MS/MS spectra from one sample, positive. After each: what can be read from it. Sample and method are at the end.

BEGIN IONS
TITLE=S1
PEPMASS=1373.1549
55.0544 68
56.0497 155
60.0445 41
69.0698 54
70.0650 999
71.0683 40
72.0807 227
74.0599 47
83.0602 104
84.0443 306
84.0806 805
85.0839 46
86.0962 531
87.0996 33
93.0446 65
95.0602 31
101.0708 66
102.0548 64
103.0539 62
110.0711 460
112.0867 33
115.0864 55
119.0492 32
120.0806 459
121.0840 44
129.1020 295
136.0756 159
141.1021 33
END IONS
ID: Small ions: 136.0756 C8H10NO+, 129.1020 C6H13N2O+, 120.0806 C8H10N+, 115.0864 C5H11N2O+, 110.0711 C5H8N3+, 103.0539 C8H7+, 102.0548 C4H8NO2+, 101.0708 C4H9N2O+, 93.0446 C5H5N2+, 86.0962 C5H12N+, 84.0806 C5H10N+, 84.0443 C4H6NO+, 83.0602 C4H7N2+, 72.0807 C4H10N+, 70.0650 C4H8N+, 69.0698 C5H9+, 56.0497 C3H6N+, 55.0544 C4H7+. Elutes at 4.7 min.

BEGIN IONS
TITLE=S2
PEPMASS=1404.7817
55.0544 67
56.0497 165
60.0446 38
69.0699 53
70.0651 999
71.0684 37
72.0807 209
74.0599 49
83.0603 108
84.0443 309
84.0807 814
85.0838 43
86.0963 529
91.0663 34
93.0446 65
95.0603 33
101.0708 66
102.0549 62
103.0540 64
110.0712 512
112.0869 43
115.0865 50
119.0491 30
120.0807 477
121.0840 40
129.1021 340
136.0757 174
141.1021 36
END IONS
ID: Small ions: 136.0757 C8H10NO+, 129.1021 C6H13N2O+, 120.0807 C8H10N+, 115.0865 C5H11N2O+, 110.0712 C5H8N3+, 103.0540 C8H7+, 102.0549 C4H8NO2+, 101.0708 C4H9N2O+, 93.0446 C5H5N2+, 86.0963 C5H12N+, 84.0807 C5H10N+, 84.0443 C4H6NO+, 83.0603 C4H7N2+, 72.0807 C4H10N+, 70.0651 C4H8N+, 69.0699 C5H9+, 56.0497 C3H6N+, 55.0544 C4H7+. Elutes at 4.7 min.

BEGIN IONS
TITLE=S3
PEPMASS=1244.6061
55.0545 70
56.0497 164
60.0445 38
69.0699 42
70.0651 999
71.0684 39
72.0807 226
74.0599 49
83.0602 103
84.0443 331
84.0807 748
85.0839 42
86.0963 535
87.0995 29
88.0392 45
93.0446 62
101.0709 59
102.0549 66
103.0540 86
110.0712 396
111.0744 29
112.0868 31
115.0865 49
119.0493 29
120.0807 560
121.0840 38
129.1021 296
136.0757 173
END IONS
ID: Small ions: 136.0757 C8H10NO+, 129.1021 C6H13N2O+, 120.0807 C8H10N+, 110.0712 C5H8N3+, 103.0540 C8H7+, 102.0549 C4H8NO2+, 101.0709 C4H9N2O+, 93.0446 C5H5N2+, 86.0963 C5H12N+, 84.0807 C5H10N+, 84.0443 C4H6NO+, 83.0602 C4H7N2+, 72.0807 C4H10N+, 70.0651 C4H8N+, 56.0497 C3H6N+, 55.0545 C4H7+. Elutes at 4.7 min.

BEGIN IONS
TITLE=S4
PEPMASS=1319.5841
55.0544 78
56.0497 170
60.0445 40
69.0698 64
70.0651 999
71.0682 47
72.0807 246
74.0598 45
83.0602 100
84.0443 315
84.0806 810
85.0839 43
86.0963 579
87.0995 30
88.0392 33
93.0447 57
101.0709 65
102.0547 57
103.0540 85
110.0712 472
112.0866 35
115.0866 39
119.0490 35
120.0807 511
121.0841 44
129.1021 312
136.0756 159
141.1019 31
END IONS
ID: Small ions: 136.0756 C8H10NO+, 129.1021 C6H13N2O+, 120.0807 C8H10N+, 110.0712 C5H8N3+, 103.0540 C8H7+, 102.0547 C4H8NO2+, 101.0709 C4H9N2O+, 93.0447 C5H5N2+, 86.0963 C5H12N+, 84.0806 C5H10N+, 84.0443 C4H6NO+, 83.0602 C4H7N2+, 72.0807 C4H10N+, 70.0651 C4H8N+, 69.0698 C5H9+, 56.0497 C3H6N+, 55.0544 C4H7+. Elutes at 4.7 min.

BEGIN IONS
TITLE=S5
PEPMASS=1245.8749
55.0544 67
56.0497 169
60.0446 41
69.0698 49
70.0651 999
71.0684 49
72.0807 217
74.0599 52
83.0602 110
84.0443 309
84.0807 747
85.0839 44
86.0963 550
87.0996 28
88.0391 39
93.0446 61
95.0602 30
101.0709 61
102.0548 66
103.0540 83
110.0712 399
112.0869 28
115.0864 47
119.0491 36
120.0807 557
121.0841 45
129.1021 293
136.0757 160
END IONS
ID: Small ions: 136.0757 C8H10NO+, 129.1021 C6H13N2O+, 120.0807 C8H10N+, 110.0712 C5H8N3+, 103.0540 C8H7+, 102.0548 C4H8NO2+, 101.0709 C4H9N2O+, 93.0446 C5H5N2+, 86.0963 C5H12N+, 84.0807 C5H10N+, 84.0443 C4H6NO+, 83.0602 C4H7N2+, 74.0599 C3H8NO+, 72.0807 C4H10N+, 70.0651 C4H8N+, 56.0497 C3H6N+, 55.0544 C4H7+. Elutes at 4.7 min.

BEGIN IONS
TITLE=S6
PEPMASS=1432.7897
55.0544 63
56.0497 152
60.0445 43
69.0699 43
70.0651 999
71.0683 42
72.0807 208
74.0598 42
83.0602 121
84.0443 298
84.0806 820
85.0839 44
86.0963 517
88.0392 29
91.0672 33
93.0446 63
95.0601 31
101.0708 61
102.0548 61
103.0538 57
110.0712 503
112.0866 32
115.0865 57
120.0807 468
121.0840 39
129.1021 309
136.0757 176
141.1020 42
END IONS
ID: Small ions: 136.0757 C8H10NO+, 129.1021 C6H13N2O+, 120.0807 C8H10N+, 115.0865 C5H11N2O+, 110.0712 C5H8N3+, 103.0538 C8H7+, 102.0548 C4H8NO2+, 101.0708 C4H9N2O+, 93.0446 C5H5N2+, 86.0963 C5H12N+, 84.0806 C5H10N+, 84.0443 C4H6NO+, 83.0602 C4H7N2+, 72.0807 C4H10N+, 70.0651 C4H8N+, 56.0497 C3H6N+, 55.0544 C4H7+. Elutes at 4.7 min.

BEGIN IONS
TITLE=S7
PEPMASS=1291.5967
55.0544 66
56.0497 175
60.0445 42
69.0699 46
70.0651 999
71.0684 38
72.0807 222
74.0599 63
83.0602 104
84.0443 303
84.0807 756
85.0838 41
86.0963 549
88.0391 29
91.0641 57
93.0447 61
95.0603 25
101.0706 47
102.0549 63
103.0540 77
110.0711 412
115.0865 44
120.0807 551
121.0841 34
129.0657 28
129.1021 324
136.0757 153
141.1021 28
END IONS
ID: Small ions: 136.0757 C8H10NO+, 129.1021 C6H13N2O+, 120.0807 C8H10N+, 110.0711 C5H8N3+, 103.0540 C8H7+, 102.0549 C4H8NO2+, 93.0447 C5H5N2+, 86.0963 C5H12N+, 84.0807 C5H10N+, 84.0443 C4H6NO+, 83.0602 C4H7N2+, 74.0599 C3H8NO+, 72.0807 C4H10N+, 70.0651 C4H8N+, 56.0497 C3H6N+, 55.0544 C4H7+. Elutes at 4.7 min.

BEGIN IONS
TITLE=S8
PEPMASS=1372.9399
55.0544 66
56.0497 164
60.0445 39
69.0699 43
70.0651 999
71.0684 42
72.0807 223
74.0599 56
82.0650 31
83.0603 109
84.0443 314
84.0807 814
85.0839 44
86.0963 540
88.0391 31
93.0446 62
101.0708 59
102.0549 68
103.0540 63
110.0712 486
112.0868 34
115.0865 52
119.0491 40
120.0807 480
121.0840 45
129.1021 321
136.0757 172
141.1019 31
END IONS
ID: Small ions: 136.0757 C8H10NO+, 129.1021 C6H13N2O+, 120.0807 C8H10N+, 115.0865 C5H11N2O+, 110.0712 C5H8N3+, 103.0540 C8H7+, 102.0549 C4H8NO2+, 101.0708 C4H9N2O+, 93.0446 C5H5N2+, 86.0963 C5H12N+, 84.0807 C5H10N+, 84.0443 C4H6NO+, 83.0603 C4H7N2+, 74.0599 C3H8NO+, 72.0807 C4H10N+, 70.0651 C4H8N+, 56.0497 C3H6N+, 55.0544 C4H7+. Elutes at 4.7 min.

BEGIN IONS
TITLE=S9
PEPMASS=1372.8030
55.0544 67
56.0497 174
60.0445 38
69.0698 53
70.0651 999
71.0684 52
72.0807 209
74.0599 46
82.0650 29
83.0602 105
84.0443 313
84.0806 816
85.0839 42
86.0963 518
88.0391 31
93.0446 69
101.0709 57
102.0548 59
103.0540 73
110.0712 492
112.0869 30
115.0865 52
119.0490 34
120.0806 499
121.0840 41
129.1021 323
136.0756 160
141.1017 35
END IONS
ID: Small ions: 136.0756 C8H10NO+, 129.1021 C6H13N2O+, 120.0806 C8H10N+, 115.0865 C5H11N2O+, 110.0712 C5H8N3+, 103.0540 C8H7+, 102.0548 C4H8NO2+, 101.0709 C4H9N2O+, 93.0446 C5H5N2+, 86.0963 C5H12N+, 84.0806 C5H10N+, 84.0443 C4H6NO+, 83.0602 C4H7N2+, 72.0807 C4H10N+, 70.0651 C4H8N+, 69.0698 C5H9+, 56.0497 C3H6N+, 55.0544 C4H7+. Elutes at 4.7 min.

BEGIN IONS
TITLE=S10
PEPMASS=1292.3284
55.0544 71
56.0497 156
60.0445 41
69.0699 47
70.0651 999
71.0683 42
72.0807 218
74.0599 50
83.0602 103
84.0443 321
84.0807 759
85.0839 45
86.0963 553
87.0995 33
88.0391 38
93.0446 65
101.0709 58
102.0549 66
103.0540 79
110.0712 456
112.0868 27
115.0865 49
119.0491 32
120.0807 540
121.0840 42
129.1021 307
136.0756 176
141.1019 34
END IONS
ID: Small ions: 136.0756 C8H10NO+, 129.1021 C6H13N2O+, 120.0807 C8H10N+, 110.0712 C5H8N3+, 103.0540 C8H7+, 102.0549 C4H8NO2+, 101.0709 C4H9N2O+, 93.0446 C5H5N2+, 86.0963 C5H12N+, 84.0807 C5H10N+, 84.0443 C4H6NO+, 83.0602 C4H7N2+, 74.0599 C3H8NO+, 72.0807 C4H10N+, 70.0651 C4H8N+, 56.0497 C3H6N+, 55.0544 C4H7+. Elutes at 4.7 min.

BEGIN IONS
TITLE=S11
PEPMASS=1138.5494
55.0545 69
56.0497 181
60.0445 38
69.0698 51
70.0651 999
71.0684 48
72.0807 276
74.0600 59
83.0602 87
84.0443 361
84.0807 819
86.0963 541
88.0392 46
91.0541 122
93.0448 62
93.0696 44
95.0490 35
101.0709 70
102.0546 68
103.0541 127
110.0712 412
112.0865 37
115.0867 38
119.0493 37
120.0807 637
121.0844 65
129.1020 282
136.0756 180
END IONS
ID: Small ions: 136.0756 C8H10NO+, 129.1020 C6H13N2O+, 120.0807 C8H10N+, 110.0712 C5H8N3+, 103.0541 C8H7+, 102.0546 C4H8NO2+, 101.0709 C4H9N2O+, 93.0448 C5H5N2+, 91.0541 C7H7+, 86.0963 C5H12N+, 84.0807 C5H10N+, 84.0443 C4H6NO+, 83.0602 C4H7N2+, 74.0600 C3H8NO+, 72.0807 C4H10N+, 70.0651 C4H8N+, 69.0698 C5H9+, 56.0497 C3H6N+, 55.0545 C4H7+. Elutes at 4.7 min.

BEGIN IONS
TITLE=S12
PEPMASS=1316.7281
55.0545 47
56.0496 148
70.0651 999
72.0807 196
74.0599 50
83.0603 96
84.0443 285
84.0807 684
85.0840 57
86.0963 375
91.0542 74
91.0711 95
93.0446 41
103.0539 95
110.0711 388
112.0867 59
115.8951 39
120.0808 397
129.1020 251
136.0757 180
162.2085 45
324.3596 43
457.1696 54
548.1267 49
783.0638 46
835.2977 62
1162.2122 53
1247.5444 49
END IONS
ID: Small ions: 136.0757 C8H10NO+, 129.1020 C6H13N2O+, 120.0808 C8H10N+, 112.0867 C5H10N3+, 110.0711 C5H8N3+, 103.0539 C8H7+, 91.0542 C7H7+, 86.0963 C5H12N+, 84.0807 C5H10N+, 84.0443 C4H6NO+, 83.0603 C4H7N2+, 72.0807 C4H10N+, 70.0651 C4H8N+, 56.0496 C3H6N+. Elutes at 4.7 min.

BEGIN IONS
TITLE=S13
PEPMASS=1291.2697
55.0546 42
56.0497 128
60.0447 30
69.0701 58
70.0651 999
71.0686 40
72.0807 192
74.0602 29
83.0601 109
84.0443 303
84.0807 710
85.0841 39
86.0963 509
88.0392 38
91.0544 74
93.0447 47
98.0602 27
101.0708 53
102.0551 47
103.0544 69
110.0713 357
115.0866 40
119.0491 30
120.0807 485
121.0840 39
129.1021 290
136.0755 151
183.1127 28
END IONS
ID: Small ions: 136.0755 C8H10NO+, 129.1021 C6H13N2O+, 120.0807 C8H10N+, 110.0713 C5H8N3+, 103.0544 C8H7+, 101.0708 C4H9N2O+, 91.0544 C7H7+, 86.0963 C5H12N+, 84.0807 C5H10N+, 84.0443 C4H6NO+, 83.0601 C4H7N2+, 72.0807 C4H10N+, 70.0651 C4H8N+, 69.0701 C5H9+, 56.0497 C3H6N+. Elutes at 4.7 min.

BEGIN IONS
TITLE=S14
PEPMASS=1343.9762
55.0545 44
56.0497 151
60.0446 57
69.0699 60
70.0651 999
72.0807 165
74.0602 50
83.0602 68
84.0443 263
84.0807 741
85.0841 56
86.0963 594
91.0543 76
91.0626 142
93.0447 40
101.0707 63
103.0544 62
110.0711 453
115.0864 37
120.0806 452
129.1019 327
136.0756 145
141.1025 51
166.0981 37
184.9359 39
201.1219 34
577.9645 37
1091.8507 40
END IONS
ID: Small ions: 141.1025 C7H13N2O+, 136.0756 C8H10NO+, 129.1019 C6H13N2O+, 120.0806 C8H10N+, 110.0711 C5H8N3+, 103.0544 C8H7+, 101.0707 C4H9N2O+, 91.0543 C7H7+, 86.0963 C5H12N+, 84.0807 C5H10N+, 84.0443 C4H6NO+, 83.0602 C4H7N2+, 74.0602 C3H8NO+, 72.0807 C4H10N+, 70.0651 C4H8N+, 69.0699 C5H9+, 60.0446 C2H6NO+, 56.0497 C3H6N+. Elutes at 4.7 min.

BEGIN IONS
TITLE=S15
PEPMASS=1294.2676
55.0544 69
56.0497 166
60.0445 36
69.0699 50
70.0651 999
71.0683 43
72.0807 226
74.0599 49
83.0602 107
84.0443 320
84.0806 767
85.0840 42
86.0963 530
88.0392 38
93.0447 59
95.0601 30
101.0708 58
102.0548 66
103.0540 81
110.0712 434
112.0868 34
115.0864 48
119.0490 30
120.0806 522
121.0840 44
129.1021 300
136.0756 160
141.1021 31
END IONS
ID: Small ions: 136.0756 C8H10NO+, 129.1021 C6H13N2O+, 120.0806 C8H10N+, 110.0712 C5H8N3+, 103.0540 C8H7+, 102.0548 C4H8NO2+, 101.0708 C4H9N2O+, 93.0447 C5H5N2+, 86.0963 C5H12N+, 84.0806 C5H10N+, 84.0443 C4H6NO+, 83.0602 C4H7N2+, 72.0807 C4H10N+, 70.0651 C4H8N+, 69.0699 C5H9+, 56.0497 C3H6N+, 55.0544 C4H7+. Elutes at 4.7 min.

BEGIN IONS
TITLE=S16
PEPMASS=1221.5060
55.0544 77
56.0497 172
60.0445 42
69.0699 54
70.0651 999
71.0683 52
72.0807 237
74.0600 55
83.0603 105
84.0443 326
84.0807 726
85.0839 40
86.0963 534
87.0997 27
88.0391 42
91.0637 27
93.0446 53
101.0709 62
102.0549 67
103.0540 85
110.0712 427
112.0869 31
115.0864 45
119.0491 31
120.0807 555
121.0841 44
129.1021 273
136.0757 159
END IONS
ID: Small ions: 136.0757 C8H10NO+, 129.1021 C6H13N2O+, 120.0807 C8H10N+, 110.0712 C5H8N3+, 103.0540 C8H7+, 102.0549 C4H8NO2+, 101.0709 C4H9N2O+, 93.0446 C5H5N2+, 86.0963 C5H12N+, 84.0807 C5H10N+, 84.0443 C4H6NO+, 83.0603 C4H7N2+, 74.0600 C3H8NO+, 72.0807 C4H10N+, 70.0651 C4H8N+, 69.0699 C5H9+, 56.0497 C3H6N+, 55.0544 C4H7+. Elutes at 4.7 min.

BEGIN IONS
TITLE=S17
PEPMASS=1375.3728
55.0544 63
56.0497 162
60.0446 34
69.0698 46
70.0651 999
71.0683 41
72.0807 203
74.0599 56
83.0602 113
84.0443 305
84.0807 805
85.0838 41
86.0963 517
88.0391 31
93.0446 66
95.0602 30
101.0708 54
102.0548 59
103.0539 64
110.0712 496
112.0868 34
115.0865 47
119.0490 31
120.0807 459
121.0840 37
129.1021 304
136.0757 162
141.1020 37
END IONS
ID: Small ions: 136.0757 C8H10NO+, 129.1021 C6H13N2O+, 120.0807 C8H10N+, 110.0712 C5H8N3+, 103.0539 C8H7+, 102.0548 C4H8NO2+, 101.0708 C4H9N2O+, 93.0446 C5H5N2+, 86.0963 C5H12N+, 84.0807 C5H10N+, 84.0443 C4H6NO+, 83.0602 C4H7N2+, 74.0599 C3H8NO+, 72.0807 C4H10N+, 70.0651 C4H8N+, 56.0497 C3H6N+, 55.0544 C4H7+. Elutes at 4.7 min.

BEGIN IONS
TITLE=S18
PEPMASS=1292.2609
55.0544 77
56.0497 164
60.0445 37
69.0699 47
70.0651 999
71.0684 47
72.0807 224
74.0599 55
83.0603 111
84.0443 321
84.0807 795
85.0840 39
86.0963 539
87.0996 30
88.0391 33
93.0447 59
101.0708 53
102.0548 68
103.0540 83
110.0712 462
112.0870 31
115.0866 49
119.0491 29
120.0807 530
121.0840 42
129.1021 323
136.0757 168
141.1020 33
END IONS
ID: Small ions: 136.0757 C8H10NO+, 129.1021 C6H13N2O+, 120.0807 C8H10N+, 110.0712 C5H8N3+, 103.0540 C8H7+, 102.0548 C4H8NO2+, 101.0708 C4H9N2O+, 93.0447 C5H5N2+, 86.0963 C5H12N+, 84.0807 C5H10N+, 84.0443 C4H6NO+, 83.0603 C4H7N2+, 74.0599 C3H8NO+, 72.0807 C4H10N+, 70.0651 C4H8N+, 56.0497 C3H6N+, 55.0544 C4H7+. Elutes at 4.7 min.

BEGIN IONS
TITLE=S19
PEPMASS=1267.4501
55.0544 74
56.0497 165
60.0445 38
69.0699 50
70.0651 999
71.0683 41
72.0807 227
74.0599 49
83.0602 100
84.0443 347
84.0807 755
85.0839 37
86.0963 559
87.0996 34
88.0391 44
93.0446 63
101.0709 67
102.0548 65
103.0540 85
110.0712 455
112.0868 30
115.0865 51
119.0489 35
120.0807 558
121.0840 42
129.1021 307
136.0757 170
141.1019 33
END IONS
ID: Small ions: 136.0757 C8H10NO+, 129.1021 C6H13N2O+, 120.0807 C8H10N+, 115.0865 C5H11N2O+, 110.0712 C5H8N3+, 103.0540 C8H7+, 102.0548 C4H8NO2+, 101.0709 C4H9N2O+, 93.0446 C5H5N2+, 86.0963 C5H12N+, 84.0807 C5H10N+, 84.0443 C4H6NO+, 83.0602 C4H7N2+, 72.0807 C4H10N+, 70.0651 C4H8N+, 69.0699 C5H9+, 56.0497 C3H6N+, 55.0544 C4H7+. Elutes at 4.7 min.

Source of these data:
Source: Mus musculus
Mass spectrometer: Q Exactive
Extract: 70% methanol
Material: blood serum
Study: BAAT knockout mouse metabolome
